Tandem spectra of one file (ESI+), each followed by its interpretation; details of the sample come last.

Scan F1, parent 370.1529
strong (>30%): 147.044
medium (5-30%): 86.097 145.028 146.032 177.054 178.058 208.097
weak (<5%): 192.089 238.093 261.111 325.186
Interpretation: By mass alone: 86.097 C5H12N+. Formula candidates: C21H21N3NaO2+ (score 0.08, explains 85%). Eluted at 1.6 min.

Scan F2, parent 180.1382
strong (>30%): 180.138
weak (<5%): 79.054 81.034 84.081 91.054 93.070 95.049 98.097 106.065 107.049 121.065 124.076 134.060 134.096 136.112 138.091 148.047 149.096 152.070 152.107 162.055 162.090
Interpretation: Mass differences fit C2H4 to 152.107, CH5N to 149.096, C4H8 to 124.076, C3H9N to 121.065. Ion formula probably C11H18NO+. (p = 0.86). Eluted at 1.7 min.

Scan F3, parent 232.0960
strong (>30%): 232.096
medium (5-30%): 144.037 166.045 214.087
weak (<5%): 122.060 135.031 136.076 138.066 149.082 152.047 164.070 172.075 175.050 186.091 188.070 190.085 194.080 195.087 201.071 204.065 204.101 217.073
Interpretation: Mass differences fit C2H4 to 204.065, C2H2O to 190.085, CH2O2 to 186.091, C2H4O2 to 172.075. Ion formula probably C13H14NO3+. The call may need more than this one scan. Eluted at 1.8 min.

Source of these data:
Source given for the study: Homo sapiens
Mass spectrometer: Q Exactive
Setting: house
Extract: ethanol
Material: surface swab
Dataset: Homechem LCMS data
Keywords: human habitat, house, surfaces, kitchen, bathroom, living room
